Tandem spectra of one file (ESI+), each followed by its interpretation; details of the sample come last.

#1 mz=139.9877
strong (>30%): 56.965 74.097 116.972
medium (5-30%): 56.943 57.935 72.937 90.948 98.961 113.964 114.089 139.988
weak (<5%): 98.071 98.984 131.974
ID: Likely inorganic or metal-containing ion. Estimated probability 0.80. It comes off at 7.7 min.

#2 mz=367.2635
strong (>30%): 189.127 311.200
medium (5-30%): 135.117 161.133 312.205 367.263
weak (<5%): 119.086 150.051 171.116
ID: Tentative composition C25H35O2+. Estimated probability 0.79. It comes off at 7.8 min.
Peak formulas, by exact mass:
- 367.263: precursor
- 311.200: C21H27O2+ (loss of C4H8)
- 189.127: C13H17O+ (loss of C12H18O)
- 161.133: C12H17+
- 135.117: C10H15+

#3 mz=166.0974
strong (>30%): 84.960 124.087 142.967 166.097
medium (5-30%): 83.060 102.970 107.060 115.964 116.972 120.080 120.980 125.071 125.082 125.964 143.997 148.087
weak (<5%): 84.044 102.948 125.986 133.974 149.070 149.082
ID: Tentative composition C8H12N3O+. Much of the strong signal is not assigned to this ion. It comes off at 7.6 min.

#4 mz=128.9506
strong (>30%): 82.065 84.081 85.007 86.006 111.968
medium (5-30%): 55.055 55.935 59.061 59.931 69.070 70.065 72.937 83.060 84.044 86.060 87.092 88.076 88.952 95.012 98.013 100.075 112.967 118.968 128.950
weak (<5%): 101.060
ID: Likely inorganic or metal-containing ion. A better scan would help confirm this. Estimated probability 0.78. It comes off at 7.6 min.

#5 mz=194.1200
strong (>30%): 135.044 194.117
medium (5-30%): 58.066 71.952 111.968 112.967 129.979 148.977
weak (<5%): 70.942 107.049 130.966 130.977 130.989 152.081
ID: Small ions: 58.066 C3H8N+. It comes off at 7.7 min.

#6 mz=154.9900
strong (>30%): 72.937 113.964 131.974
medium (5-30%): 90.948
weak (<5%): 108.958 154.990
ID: Likely inorganic or metal-containing ion. Estimated probability 0.80. It comes off at 7.5 min.

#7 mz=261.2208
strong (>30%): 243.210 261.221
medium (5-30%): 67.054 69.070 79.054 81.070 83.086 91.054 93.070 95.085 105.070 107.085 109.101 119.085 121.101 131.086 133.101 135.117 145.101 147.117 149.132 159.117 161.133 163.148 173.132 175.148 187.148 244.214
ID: Tentatively the lipid FA 18:3 (C18H30O2, [M+H-H2O]+). Estimated probability 0.54. It comes off at 7.5 min.
Peak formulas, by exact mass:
- 261.221: precursor
- 243.210: C18H27+ (loss of H2O)
- 187.148: C14H19+ (loss of C4H10O)
- 175.148: C13H19+ (loss of C5H10O)
- 173.132: C13H17+ (loss of C5H12O)
- 163.148: C12H19+ (loss of C6H10O)
- 161.133: C12H17+ (loss of C6H12O)
- 159.117: C12H15+ (loss of C6H14O)
- 149.132: C11H17+ (loss of C7H12O)
- 147.117: C11H15+ (loss of C7H14O)
- 145.101: C11H13+ (loss of C7H16O)
- 135.117: C10H15+ (loss of C8H14O)
- 133.101: C10H13+ (loss of C8H16O)
- 131.086: C10H11+ (loss of C8H18O)
- 121.101: C9H13+ (loss of C9H16O)
- 119.085: C9H11+ (loss of C9H18O)
- 109.101: C8H13+ (loss of C10H16O)
- 107.085: C8H11+ (loss of C10H18O)
- 105.070: C8H9+ (loss of C10H20O)
- 95.085: C7H11+ (loss of C11H18O)
- 93.070: C7H9+ (loss of C11H20O)
- 91.054: C7H7+ (loss of C11H22O)
- 83.086: C6H11+ (loss of C12H18O)
- 81.070: C6H9+ (loss of C12H20O)
- 79.054: C6H7+ (loss of C12H22O)
- 69.070: C5H9+ (loss of C13H20O)
- 67.054: C5H7+ (loss of C13H22O)

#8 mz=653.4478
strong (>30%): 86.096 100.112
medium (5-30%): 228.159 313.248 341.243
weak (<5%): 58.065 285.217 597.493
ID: [M+H]+ of C34H60N4O8; a weak lead is Sporidesmolide II, CCC(C)C1N=C(O)C(C(C)C)OC(=O)C(CC(C)C)N(C)C(=O)C(C(C)C)N=C(O)C(C(C)C)OC(=O)C(CC(C)C)N=C1O or something close to it. Class: Peptidomimetics. Estimated probability 0.60. It comes off at 7.7 min.
Peak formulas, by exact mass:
- 341.243: C18H33N2O4+
- 313.248: C17H33N2O3+
- 285.217: C15H29N2O3+
- 228.159: C12H22NO3+
- 100.112: C6H14N+
- 86.096: C5H12N+
Chance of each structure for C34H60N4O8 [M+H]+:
- Sporidesmolide II, CCC(C)C1N=C(O)C(C(C)C)OC(=O)C(CC(C)C)N(C)C(=O)C(C(C)C)N=C(O)C(C(C)C)OC(=O)C(CC(C)C)N=C1O 0.60
- CC(C)CC1NC(=O)C(C(C)C)NC(=O)C(C(C)C)OC(=O)C(CC(C)C)N(C)C(=O)C(C(C)C)NC(=O)C(CC(C)C)OC1=O 0.08
- something else 0.32

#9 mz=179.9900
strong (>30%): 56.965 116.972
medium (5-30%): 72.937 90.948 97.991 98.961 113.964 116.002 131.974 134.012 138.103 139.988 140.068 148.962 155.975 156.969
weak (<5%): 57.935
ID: Likely inorganic or metal-containing ion. Estimated probability 0.80. It comes off at 7.8 min.

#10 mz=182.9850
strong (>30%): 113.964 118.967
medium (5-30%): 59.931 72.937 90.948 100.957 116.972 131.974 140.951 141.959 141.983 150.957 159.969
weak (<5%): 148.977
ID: Likely inorganic or metal-containing ion. Estimated probability 0.80. It comes off at 7.6 min.

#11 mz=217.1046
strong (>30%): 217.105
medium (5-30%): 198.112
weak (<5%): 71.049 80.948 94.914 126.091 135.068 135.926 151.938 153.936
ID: Likely inorganic or metal-containing ion. A better scan would help confirm this. Estimated probability 0.78. It comes off at 7.6 min.

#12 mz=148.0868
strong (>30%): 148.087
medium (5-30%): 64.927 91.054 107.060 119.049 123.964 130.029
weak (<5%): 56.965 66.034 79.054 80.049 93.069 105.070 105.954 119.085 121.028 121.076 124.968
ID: C8H10N3+; most likely C8H9N3 as [M+H]+. No structure assigned. It comes off at 7.6 min.

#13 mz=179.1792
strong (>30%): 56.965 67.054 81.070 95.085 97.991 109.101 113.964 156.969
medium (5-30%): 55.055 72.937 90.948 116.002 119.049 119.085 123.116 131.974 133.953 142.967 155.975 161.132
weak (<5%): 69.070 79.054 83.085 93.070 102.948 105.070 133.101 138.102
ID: The ion is C13H23+. It comes off at 7.5 min.

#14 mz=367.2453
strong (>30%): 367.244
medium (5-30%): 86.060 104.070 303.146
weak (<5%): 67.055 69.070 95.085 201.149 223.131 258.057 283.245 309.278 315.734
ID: Small ions: 104.070 C4H10NO2+, 95.085 C7H11+, 86.060 C4H8NO+, 69.070 C5H9+, 67.055 C5H7+. It comes off at 7.5 min.

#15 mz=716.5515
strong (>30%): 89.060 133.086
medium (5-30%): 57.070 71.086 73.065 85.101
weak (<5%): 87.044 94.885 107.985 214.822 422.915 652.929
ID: [M+NH4]+ of C36H74O12; a weak lead is CCCCCCCCCCCCCCOCCOCCOCCOCCOCCOCCOCCOCCOCCOCCOCCO or something close to it. Estimated probability 0.56. It comes off at 7.8 min.
Peak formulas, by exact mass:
- 133.086: C6H13O3+
- 89.060: C4H9O2+
- 87.044: C4H7O2+
- 85.101: C6H13+
- 73.065: C4H9O+
- 71.086: C5H11+
- 57.070: C4H9+
Chance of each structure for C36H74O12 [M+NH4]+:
- CCCCCCCCCCCCCCOCCOCCOCCOCCOCCOCCOCCOCCOCCOCCOCCO 0.56
- something else 0.44

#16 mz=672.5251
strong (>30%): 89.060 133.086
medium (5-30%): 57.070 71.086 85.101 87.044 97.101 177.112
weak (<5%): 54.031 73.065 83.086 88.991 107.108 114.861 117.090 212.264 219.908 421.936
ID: [M+NH4]+ of C34H70O11; a weak lead is CCCCCCCCCCCCCCOCCOCCOCCOCCOCCOCCOCCOCCOCCOCCO or something close to it. Class: Organooxygen compounds. Estimated probability 0.60. It comes off at 7.8 min.
Peak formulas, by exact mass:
- 177.112: C8H17O4+
- 133.086: C6H13O3+
- 117.090: C6H13O2+
- 97.101: C7H13+
- 89.060: C4H9O2+
- 87.044: C4H7O2+
- 85.101: C6H13+
- 83.086: C6H11+
- 73.065: C4H9O+
- 71.086: C5H11+
- 57.070: C4H9+
Chance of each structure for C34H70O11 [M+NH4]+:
- CCCCCCCCCCCCCCOCCOCCOCCOCCOCCOCCOCCOCCOCCOCCO 0.60
- something else 0.40

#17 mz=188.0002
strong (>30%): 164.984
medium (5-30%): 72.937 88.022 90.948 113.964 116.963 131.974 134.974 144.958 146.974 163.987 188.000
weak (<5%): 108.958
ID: Likely inorganic or metal-containing ion. Estimated probability 0.80. It comes off at 7.4 min.

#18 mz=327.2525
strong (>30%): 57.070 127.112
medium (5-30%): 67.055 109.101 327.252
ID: Tentative composition C19H35O4+. It comes off at 7.5 min.
Peak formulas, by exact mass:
- 327.252: precursor
- 127.112: C8H15O+
- 109.101: C8H13+
- 67.055: C5H7+
- 57.070: C4H9+

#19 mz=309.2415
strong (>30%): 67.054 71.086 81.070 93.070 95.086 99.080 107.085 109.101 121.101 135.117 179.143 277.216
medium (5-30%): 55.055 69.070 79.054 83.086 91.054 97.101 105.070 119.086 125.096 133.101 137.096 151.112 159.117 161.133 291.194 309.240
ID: Tentatively the lipid FA 18:3;O methyl ester (C19H32O3, [M+H]+). Estimated probability 0.64. It comes off at 7.5 min.
Peak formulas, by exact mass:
- 309.240: precursor
- 277.216: C18H29O2+ (loss of CH4O)
- 179.143: C12H19O+ (loss of C7H14O2)
- 161.133: C12H17+ (loss of C7H16O3)
- 159.117: C12H15+ (loss of C7H18O3)
- 151.112: C10H15O+ (loss of C9H18O2)
- 137.096: C9H13O+ (loss of C10H20O2)
- 135.117: C10H15+ (loss of C9H18O3)
- 133.101: C10H13+ (loss of C9H20O3)
- 125.096: C8H13O+ (loss of C11H20O2)
- 121.101: C9H13+ (loss of C10H20O3)
- 119.086: C9H11+ (loss of C10H22O3)
- 109.101: C8H13+
- 107.085: C8H11+
- 105.070: C8H9+
- 99.080: C6H11O+
- 97.101: C7H13+
- 95.086: C7H11+
- 93.070: C7H9+
- 91.054: C7H7+
- 83.086: C6H11+
- 81.070: C6H9+
- 79.054: C6H7+
- 71.086: C5H11+
- 69.070: C5H9+
- 67.054: C5H7+
- 55.055: C4H7+

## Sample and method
Source given for the study: C57BL/6N
Mass spectrometer: Q Exactive
Preparation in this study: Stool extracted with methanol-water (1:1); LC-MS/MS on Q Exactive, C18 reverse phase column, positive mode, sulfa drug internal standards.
This injection: extract: methanol-water (1:1); latitude and longitude as deposited: 42.06 N, 87.67 W; material: control food; method: C18 reverse phase, positive mode, Q Exactive; time: pre sleep deprivation
Title: ONR Primary - Stool
